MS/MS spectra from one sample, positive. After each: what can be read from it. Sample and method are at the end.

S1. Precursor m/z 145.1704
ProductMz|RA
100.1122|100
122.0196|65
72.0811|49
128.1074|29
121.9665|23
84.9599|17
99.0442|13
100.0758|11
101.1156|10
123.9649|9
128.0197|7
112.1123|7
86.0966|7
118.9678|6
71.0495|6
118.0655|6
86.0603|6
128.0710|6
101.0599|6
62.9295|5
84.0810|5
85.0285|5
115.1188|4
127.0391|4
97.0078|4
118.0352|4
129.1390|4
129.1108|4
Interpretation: Ion C8H21N2+, likely [M+H]+ of C8H20N2; structure open. Retention time: 113 s.

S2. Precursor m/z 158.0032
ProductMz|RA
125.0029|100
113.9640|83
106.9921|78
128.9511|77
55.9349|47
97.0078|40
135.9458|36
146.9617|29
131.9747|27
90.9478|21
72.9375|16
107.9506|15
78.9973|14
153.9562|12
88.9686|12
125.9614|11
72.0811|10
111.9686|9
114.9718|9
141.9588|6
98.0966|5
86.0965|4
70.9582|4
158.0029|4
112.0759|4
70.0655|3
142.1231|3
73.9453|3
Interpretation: Reads as inorganic or metal-containing ion. This scan alone may not settle the call. Retention time: 114 s.

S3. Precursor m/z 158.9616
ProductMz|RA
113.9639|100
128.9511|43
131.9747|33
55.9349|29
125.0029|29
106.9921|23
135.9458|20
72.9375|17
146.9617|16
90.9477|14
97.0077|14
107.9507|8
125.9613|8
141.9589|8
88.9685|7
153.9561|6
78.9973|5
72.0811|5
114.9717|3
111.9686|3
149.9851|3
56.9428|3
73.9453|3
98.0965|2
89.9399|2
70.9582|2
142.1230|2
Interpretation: Reads as inorganic or metal-containing ion. Retention time: 115 s.

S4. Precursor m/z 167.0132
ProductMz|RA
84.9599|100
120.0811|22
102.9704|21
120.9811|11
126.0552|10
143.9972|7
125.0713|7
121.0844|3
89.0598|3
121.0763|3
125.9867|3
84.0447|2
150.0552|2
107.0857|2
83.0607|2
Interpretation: Likely calcium adduct ion: CaC5H7N2O2+. Retention time: 115 s.

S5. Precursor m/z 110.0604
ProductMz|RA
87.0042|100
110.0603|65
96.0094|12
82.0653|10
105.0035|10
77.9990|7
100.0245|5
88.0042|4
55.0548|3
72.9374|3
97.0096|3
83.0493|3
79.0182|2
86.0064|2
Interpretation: Composition C6H8NO+; not identified further. This scan alone may not settle the call. Much of the strong signal is not assigned to this ion. Retention time: 116 s.

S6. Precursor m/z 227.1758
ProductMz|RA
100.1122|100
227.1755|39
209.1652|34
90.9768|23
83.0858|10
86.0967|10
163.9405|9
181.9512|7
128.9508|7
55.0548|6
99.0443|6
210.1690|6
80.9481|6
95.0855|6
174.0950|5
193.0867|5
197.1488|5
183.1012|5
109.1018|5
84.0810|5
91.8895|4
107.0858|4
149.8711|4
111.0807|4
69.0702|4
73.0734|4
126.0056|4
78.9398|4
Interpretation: Ion C12H23N2O2+, likely [M+H]+ of C12H22N2O2; structure open. Retention time: 116 s.
Peaks:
55.0548: C4H7+ (C8H16N2O2 lost)
83.0858: C6H11+ (C6H12N2O2 lost)
84.0810: C5H10N+ (C7H13NO2 lost)
86.0967: C5H12N+ (C7H11NO2 lost)
95.0855: C7H11+ (C5H12N2O2 lost)
99.0443: C5H7O2+ (C7H16N2 lost)
100.1122: C6H14N+ (C6H9NO2 lost)
107.0858: C8H11+ (C4H12N2O2 lost)
109.1018: C8H13+ (C4H10N2O2 lost)
111.0807: C7H11O+ (C5H12N2O lost)
209.1652: C12H21N2O+ (H2O lost)
227.1755: C12H23N2O2+ (precursor)
Ranked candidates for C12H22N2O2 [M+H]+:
1,8-diazacyclotetradecane-2,7-dione, O=C1CCCCC(=O)NCCCCCCN1 (0.57)
none of these (0.43)

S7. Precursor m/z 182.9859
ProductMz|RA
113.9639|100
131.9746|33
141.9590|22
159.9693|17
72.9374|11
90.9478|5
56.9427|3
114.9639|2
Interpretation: Reads as inorganic or metal-containing ion. Retention time: 118 s.

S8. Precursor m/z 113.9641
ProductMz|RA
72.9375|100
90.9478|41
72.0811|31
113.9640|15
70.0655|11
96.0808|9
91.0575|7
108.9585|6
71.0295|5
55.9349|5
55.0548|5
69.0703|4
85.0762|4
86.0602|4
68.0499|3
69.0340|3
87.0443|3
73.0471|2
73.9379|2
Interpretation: Likely iron adduct ion: FeC2H4NO+. Retention time: 119 s.

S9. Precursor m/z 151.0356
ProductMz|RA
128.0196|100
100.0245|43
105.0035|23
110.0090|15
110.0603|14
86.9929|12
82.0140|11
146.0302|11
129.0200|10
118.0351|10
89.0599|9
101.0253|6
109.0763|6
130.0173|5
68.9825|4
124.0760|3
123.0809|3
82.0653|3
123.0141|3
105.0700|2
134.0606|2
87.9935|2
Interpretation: Likely magnesium adduct ion: MgC5H7N2O2+. Retention time: 121 s.

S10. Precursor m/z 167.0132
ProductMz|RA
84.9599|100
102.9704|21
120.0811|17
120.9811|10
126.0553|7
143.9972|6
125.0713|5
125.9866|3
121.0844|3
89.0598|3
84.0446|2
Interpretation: Likely calcium adduct ion: CaC5H7N2O2+. Retention time: 126 s.

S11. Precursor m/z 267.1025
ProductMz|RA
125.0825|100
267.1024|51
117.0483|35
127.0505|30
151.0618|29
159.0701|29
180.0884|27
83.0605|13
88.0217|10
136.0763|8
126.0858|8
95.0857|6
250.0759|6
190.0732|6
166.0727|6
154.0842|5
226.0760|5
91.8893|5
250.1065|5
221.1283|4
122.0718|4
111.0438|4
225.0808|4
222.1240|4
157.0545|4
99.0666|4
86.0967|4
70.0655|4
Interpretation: Best ion formula, uncertain: C10H15N6OS+. Retention time: 128 s.
Peaks:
83.0605: C4H7N2+ (C6H8N4OS lost)
88.0217: C3H6NS+ (C7H9N5O lost)
117.0483: C4H9N2S+ (C6H6N4O lost)
122.0718: C6H8N3+ (C4H7N3OS lost)
125.0825: C5H9N4+ (C5H6N2OS lost)
151.0618: C6H7N4O+ (C4H8N2S lost)
159.0701: C5H11N4S+ (C5H4N2O lost)
166.0727: C6H8N5O+ (C4H7NS lost)
180.0884: C7H10N5O+ (C3H5NS lost)
190.0732: C8H8N5O+ (C2H7NS lost)
225.0808: C9H13N4OS+ (CH2N2 lost)
226.0760: C8H12N5OS+ (C2H3N lost)
250.0759: C10H12N5OS+ (NH3 lost)
267.1024: C10H15N6OS+ (precursor)
Ranked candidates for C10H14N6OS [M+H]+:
CN=C(NC#N)NCCSCc1ccc(=O)[nH]n1 (0.15)
none of these (0.85)

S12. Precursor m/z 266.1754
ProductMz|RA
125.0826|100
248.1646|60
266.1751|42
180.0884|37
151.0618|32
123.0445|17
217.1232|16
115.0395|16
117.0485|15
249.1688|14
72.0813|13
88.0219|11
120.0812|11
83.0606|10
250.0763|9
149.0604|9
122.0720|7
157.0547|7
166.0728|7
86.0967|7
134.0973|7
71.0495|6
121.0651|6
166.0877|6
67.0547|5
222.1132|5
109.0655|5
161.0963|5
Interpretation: Ion C15H24NO3+, likely [M+H]+ of C15H23NO3; structure open. Retention time: 130 s.

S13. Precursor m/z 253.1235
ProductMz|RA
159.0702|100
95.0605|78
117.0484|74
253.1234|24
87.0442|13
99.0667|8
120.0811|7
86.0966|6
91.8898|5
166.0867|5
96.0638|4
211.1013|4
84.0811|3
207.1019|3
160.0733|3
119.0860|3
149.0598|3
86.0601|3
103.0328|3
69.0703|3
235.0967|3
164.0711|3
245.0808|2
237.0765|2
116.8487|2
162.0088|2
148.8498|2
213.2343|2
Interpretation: Tentatively CN=C(NC#N)NCCSCC1N=CN=C1C (C10H16N6S, [M+H]+). Class: Azoles. Retention time: 132 s.
Peaks:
86.0966: C5H12N+ (C5H5N5S lost)
95.0605: C5H7N2+ (C5H10N4S lost)
117.0484: C4H9N2S+ (C6H8N4 lost)
159.0702: C5H11N4S+ (C5H6N2 lost)
253.1234: C10H17N6S+ (precursor)
Ranked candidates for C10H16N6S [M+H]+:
CN=C(NC#N)NCCSCC1N=CN=C1C (0.55)
CN=C(NC#N)NCCSCCc1cnc[nH]1 (0.05)
none of these (0.40)

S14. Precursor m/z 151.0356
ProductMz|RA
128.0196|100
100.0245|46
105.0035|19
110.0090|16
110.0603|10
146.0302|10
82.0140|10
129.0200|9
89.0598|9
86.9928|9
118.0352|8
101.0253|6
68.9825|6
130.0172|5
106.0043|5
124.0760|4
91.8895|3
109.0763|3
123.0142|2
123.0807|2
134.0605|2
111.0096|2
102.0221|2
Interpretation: Likely magnesium adduct ion: MgC5H7N2O2+. Retention time: 133 s.

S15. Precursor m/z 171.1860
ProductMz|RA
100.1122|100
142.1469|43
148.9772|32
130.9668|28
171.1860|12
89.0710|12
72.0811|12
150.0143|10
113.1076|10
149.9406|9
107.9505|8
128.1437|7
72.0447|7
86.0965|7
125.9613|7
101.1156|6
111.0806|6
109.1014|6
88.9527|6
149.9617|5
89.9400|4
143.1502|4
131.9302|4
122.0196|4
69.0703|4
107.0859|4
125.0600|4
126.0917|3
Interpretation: Ion C10H23N2+, likely [M+H]+ of C10H22N2; structure open. Retention time: 134 s.
Peaks:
72.0811: C4H10N+ (C6H13N lost)
86.0965: C5H12N+ (C5H11N lost)
100.1122: C6H14N+ (C4H9N lost)
113.1076: C6H13N2+ (C4H10 lost)
128.1437: C8H18N+ (C2H5N lost)
171.1860: C10H23N2+ (precursor)
Ranked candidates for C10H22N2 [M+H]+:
N,N,N',N'-tetraethylethene-1,2-diamine, CCN(C=CN(CC)CC)CC (0.17)
none of these (0.83)

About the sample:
Source: Homo sapiens
Acquired on: Q Exactive
Study design: Untargeted LC-MS metabolomics of stool samples from people with inflammatory bowel disease. The runs include solvent blanks and pooled QC mixes alongside the fecal samples. No intervention or comparison groups are defined.
Preparation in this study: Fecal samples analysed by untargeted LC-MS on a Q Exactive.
Sample: clinical group: inflammatory bowel disease; material: feces
Project: IBD Stool Samples Metabolomics
